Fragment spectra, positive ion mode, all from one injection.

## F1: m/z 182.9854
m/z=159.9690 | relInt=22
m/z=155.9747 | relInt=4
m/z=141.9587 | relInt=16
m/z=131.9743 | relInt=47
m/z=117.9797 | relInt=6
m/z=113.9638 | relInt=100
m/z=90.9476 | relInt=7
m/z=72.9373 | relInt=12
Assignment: Reads as inorganic or metal-containing ion. Estimated probability 0.80. RT = 7 s

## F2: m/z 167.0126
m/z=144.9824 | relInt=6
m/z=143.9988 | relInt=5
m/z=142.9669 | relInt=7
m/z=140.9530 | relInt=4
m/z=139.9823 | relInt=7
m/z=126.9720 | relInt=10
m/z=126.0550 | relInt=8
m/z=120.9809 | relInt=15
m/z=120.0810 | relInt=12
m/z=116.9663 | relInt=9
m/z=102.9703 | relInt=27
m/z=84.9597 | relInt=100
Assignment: Likely calcium adduct ion: CaC5H7N2O2+. Estimated probability 0.86. RT = 8 s

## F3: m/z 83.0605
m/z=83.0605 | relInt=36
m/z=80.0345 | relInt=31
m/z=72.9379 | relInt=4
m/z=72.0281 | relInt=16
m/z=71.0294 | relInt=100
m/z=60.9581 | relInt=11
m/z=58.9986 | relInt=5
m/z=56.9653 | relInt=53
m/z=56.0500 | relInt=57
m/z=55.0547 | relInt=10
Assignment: The ion is C4H7N2+. This scan alone may not settle the call. Some main peaks are unassigned, so the spectrum may be mixed. RT = 14 s

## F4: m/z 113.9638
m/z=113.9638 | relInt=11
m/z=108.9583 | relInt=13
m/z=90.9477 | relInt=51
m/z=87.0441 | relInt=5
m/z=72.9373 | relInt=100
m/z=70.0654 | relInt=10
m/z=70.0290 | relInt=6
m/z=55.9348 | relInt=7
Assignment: Likely iron adduct ion: FeC2H4NO+. Estimated probability 0.97. RT = 17 s

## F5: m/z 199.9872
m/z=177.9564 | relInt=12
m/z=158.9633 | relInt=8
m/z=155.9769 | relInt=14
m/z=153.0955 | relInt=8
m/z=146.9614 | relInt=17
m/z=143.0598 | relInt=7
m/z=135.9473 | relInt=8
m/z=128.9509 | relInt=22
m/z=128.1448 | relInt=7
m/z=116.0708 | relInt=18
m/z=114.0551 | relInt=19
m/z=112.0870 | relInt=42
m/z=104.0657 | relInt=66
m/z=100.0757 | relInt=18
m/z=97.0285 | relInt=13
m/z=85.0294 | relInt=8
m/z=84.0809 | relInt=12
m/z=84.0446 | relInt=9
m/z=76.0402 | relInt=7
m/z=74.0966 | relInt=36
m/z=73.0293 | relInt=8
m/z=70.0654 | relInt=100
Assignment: Reads as inorganic or metal-containing ion. This scan alone may not settle the call. Estimated probability 0.78. RT = 17 s

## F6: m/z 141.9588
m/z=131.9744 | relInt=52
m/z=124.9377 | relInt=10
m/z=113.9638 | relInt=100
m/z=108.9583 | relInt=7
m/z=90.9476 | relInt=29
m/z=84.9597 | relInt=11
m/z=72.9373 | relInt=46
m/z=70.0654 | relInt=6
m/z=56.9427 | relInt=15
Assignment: Likely iron adduct ion: FeC3H4NO2+. Estimated probability 0.97. RT = 18 s

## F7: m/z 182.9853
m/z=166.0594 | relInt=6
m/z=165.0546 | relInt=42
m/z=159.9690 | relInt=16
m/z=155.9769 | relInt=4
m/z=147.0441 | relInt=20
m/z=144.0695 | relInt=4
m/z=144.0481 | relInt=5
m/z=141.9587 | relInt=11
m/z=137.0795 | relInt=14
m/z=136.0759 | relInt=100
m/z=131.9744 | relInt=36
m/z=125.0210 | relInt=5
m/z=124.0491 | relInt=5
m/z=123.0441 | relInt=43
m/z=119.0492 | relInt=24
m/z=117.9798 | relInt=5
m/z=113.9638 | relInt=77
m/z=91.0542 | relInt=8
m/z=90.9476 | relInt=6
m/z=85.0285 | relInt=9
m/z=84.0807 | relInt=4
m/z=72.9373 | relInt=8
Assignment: Likely iron adduct ion: FeC5H7N2O2+. Estimated probability 0.77. RT = 18 s

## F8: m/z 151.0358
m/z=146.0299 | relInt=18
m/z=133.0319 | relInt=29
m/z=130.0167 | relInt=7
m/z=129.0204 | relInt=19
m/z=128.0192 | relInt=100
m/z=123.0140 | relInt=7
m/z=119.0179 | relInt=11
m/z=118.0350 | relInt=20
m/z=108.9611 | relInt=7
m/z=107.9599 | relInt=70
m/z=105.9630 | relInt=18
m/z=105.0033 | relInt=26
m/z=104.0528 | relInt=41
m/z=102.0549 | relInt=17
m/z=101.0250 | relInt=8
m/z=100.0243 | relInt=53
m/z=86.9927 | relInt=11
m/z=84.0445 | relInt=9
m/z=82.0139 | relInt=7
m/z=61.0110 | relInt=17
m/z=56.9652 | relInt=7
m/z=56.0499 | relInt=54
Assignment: Likely magnesium adduct ion: MgC5H7N2O2+. This scan alone may not settle the call. Estimated probability 0.75. RT = 21 s

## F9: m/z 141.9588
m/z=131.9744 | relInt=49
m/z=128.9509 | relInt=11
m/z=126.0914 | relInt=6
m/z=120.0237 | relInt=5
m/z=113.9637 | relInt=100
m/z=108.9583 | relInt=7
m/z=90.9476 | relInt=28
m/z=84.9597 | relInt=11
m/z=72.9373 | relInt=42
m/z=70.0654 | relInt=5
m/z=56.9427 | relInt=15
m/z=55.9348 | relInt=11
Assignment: Reads as inorganic or metal-containing ion. Estimated probability 0.80. RT = 28 s

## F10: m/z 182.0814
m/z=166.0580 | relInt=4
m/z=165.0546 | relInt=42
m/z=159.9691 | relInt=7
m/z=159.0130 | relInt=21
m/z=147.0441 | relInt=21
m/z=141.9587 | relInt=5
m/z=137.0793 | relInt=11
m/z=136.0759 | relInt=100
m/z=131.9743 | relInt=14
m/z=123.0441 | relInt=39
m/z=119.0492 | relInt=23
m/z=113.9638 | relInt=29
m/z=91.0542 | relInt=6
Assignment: Likely Tyrosine, NC(Cc1ccc(O)cc1)C(=O)O (C9H11NO3, [M+H]+). Class: Carboxylic acids and derivatives. Estimated probability 0.90. RT = 30 s.
Possible structures for C9H11NO3 [M+H]+ (probability): Tyrosine, NC(Cc1ccc(O)cc1)C(=O)O 0.90; something else 0.10
Annotated peaks: m/z 91.0542 C7H7+ benzyl/tropylium; m/z 119.0492 C8H7O+; m/z 123.0441 C7H7O2+; m/z 136.0759 C8H10NO+ tyrosine immonium; m/z 147.0441 C9H7O2+; m/z 165.0546 C9H9O3+

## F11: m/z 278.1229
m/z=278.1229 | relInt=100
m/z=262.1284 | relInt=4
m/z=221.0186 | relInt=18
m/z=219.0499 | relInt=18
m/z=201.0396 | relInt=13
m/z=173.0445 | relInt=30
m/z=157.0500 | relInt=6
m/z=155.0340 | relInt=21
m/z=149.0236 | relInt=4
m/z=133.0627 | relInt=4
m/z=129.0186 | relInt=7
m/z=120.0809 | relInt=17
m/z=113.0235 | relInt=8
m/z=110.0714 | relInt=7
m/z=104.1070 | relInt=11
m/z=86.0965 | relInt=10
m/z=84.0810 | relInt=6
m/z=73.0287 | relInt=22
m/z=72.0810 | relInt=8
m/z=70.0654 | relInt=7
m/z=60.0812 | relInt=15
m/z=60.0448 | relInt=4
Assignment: Best ion formula, uncertain: C11H20NO7+. Estimated probability 0.53. RT = 31 s.
Possible structures (probability): C[N+](C)(C)CCOC(=O)CC(O)(CC(=O)O)C(=O)O as [M]+ 0.30; C[N+](C)(C)CCOC(=O)C(O)(CC(=O)O)CC(=O)O as [M+H]+ 0.04; C[N+](C)(C)CCOC(=O)CC(C(=O)O)C(O)C(=O)O as [M]+ 0.04; C[N+](C)(C)CCOC(=O)C(O)C(CC(=O)O)C(=O)O as [M]+ 0.03; something else 0.59
Annotated peaks: m/z 60.0448 C2H6NO+; m/z 60.0812 C3H10N+; m/z 70.0654 C4H8N+; m/z 72.0810 C4H10N+; m/z 73.0287 C3H5O2+; m/z 84.0810 C5H10N+; m/z 86.0965 C5H12N+; m/z 104.1070 C5H14NO+; m/z 113.0235 C5H5O3+; m/z 120.0809 C8H10N+; m/z 129.0186 C5H5O4+; m/z 149.0236 C8H5O3+; m/z 157.0500 C7H9O4+; m/z 173.0445 C7H9O5+; m/z 201.0396 C8H9O6+; m/z 219.0499 C8H11O7+; m/z 278.1229 precursor

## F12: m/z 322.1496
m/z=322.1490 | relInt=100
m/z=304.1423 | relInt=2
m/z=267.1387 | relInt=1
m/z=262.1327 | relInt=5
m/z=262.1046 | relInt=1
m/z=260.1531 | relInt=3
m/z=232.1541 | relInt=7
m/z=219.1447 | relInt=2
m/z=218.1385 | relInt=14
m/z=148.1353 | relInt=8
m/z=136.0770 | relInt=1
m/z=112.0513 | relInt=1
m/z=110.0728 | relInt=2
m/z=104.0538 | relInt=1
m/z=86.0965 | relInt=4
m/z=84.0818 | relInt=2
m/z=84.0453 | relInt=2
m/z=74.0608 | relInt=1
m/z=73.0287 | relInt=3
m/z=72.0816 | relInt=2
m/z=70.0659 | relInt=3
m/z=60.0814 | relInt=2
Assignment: Best ion formula, uncertain: C13H24NO8+. Estimated probability 0.76. RT = 31 s.
Annotated peaks: m/z 60.0814 C3H10N+; m/z 70.0659 C4H8N+; m/z 72.0816 C4H10N+; m/z 73.0287 C3H5O2+; m/z 74.0608 C3H8NO+; m/z 84.0453 C4H6NO+; m/z 84.0818 C5H10N+; m/z 86.0965 C5H12N+; m/z 218.1385 C10H20NO4+; m/z 232.1541 C11H22NO4+; m/z 322.1490 precursor

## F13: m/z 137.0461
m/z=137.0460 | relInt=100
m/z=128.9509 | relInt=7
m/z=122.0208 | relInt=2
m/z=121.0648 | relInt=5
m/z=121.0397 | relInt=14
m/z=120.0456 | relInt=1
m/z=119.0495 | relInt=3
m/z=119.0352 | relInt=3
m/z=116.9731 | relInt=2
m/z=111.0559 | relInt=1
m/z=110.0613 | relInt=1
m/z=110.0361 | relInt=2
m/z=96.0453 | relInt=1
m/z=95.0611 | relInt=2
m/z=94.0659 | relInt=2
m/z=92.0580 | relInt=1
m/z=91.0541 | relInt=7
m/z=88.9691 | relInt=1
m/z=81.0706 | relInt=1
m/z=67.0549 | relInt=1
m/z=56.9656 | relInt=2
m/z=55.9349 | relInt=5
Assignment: C5H5N4O+; most likely C5H4N4O as [M+H]+. No structure assigned. RT = 33 s

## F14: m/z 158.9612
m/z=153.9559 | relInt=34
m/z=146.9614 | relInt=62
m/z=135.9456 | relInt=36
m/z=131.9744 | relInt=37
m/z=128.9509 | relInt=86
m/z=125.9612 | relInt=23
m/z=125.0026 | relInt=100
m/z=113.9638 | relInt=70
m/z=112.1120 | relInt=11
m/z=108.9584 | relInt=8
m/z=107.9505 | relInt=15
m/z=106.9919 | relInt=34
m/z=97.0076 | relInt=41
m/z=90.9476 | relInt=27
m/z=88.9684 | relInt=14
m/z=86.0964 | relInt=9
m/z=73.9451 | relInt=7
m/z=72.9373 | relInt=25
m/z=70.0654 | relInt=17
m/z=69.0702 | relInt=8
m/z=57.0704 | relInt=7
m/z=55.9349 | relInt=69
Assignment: Reads as inorganic or metal-containing ion. Estimated probability 0.80. RT = 35 s

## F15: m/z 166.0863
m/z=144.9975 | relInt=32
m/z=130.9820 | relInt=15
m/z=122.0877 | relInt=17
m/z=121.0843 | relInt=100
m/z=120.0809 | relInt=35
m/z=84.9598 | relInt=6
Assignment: The ion is C9H12NO2+. Some main peaks are unassigned, so the spectrum may be mixed. RT = 37 s

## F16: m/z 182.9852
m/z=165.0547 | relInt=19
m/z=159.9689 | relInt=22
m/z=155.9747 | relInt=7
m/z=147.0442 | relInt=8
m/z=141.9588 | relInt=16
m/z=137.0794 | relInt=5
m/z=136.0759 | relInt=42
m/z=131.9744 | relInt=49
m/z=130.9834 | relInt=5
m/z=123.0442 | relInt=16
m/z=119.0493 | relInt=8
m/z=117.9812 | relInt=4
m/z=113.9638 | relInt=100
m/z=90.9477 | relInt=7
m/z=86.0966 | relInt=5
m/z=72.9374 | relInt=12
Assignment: Likely iron adduct ion: FeC5H7N2O2+. Estimated probability 0.77. RT = 37 s

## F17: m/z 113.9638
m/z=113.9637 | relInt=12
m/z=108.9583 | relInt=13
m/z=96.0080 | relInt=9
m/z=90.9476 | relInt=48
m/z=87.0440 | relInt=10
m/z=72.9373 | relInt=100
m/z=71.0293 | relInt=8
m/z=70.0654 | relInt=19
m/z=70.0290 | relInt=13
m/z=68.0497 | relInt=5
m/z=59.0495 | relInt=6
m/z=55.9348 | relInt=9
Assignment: Likely iron adduct ion: FeC2H4NO+. Estimated probability 0.97. RT = 39 s

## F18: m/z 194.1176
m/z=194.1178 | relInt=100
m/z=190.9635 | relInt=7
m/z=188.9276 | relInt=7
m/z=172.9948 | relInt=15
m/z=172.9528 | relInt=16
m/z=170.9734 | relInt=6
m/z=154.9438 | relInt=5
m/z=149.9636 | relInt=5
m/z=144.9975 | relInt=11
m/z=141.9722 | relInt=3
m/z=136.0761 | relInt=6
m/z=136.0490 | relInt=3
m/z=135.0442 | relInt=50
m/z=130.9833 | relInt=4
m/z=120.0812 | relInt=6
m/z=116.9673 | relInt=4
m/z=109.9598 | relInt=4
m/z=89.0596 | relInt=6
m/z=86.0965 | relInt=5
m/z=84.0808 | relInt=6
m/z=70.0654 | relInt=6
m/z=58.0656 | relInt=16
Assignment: C11H16NO2+; most likely C11H15NO2 as [M+H]+. No structure assigned. Estimated probability 0.85. RT = 40 s.
Annotated peaks: m/z 58.0656 C3H8N+; m/z 70.0654 C4H8N+; m/z 84.0808 C5H10N+; m/z 86.0965 C5H12N+; m/z 120.0812 C8H10N+; m/z 135.0442 C8H7O2+; m/z 136.0761 C8H10NO+; m/z 194.1178 precursor

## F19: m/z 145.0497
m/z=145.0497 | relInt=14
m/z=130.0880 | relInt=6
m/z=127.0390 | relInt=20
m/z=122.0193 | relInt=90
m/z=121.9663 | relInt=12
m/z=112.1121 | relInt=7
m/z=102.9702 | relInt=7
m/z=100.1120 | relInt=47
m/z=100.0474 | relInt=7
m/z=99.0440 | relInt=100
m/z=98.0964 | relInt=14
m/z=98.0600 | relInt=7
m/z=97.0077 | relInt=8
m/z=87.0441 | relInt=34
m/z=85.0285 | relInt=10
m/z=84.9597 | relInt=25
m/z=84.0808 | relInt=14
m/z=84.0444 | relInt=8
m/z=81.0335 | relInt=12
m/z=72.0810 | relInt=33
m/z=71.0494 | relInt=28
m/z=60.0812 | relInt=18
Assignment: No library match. No confident formula. Neutral losses: H2O to 127.0390, CH2O2 to 99.0440, CH2O2 + H2O to 81.0335, C2H2O3 to 71.0494. Fragments with one fitting formula: 87.0441 C4H7O2+, 85.0285 C4H5O2+, 84.0444 C4H6NO+. RT = 41 s

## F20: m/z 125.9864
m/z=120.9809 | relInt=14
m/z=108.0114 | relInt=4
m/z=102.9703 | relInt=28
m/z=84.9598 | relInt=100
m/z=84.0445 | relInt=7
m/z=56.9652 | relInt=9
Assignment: Likely calcium adduct ion: CaC3H4NO2+. Estimated probability 0.65. RT = 43 s

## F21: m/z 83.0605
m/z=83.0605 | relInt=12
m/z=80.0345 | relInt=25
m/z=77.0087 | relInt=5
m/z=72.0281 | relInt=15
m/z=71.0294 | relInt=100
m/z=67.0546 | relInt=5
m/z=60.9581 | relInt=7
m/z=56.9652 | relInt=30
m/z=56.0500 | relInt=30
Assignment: The ion is C4H7N2+. May be an in-source fragment. Some main peaks are unassigned, so the spectrum may be mixed. RT = 43 s

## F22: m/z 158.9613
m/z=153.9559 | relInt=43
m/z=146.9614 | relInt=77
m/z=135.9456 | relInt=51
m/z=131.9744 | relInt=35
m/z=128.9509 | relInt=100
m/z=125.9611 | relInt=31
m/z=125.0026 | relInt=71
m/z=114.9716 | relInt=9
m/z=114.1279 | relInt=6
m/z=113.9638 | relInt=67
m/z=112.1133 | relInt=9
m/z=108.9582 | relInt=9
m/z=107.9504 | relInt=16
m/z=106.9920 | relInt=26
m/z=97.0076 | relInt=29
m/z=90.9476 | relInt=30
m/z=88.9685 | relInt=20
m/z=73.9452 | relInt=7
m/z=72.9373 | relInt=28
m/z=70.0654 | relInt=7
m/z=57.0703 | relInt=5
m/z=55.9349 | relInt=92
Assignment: Reads as inorganic or metal-containing ion. Estimated probability 0.80. RT = 45 s

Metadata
Sample origin: Mus musculus
Mass spectrometer: Q-Exactive
Preparation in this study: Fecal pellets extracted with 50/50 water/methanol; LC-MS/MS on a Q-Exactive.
Time: collection 7
Cage: 9
Medium: high-fat diet
Latitude and longitude as deposited: 32.84 N, 117.26 W
Dose: 4 weeks
Treatment: intermittent hypoxia (IHH)
Extract: 50/50 water/methanol
Material: feces
Genotype: LDLR knockout
Setting: In chamber
Data set: Mouse Fecal Metabolites
Repository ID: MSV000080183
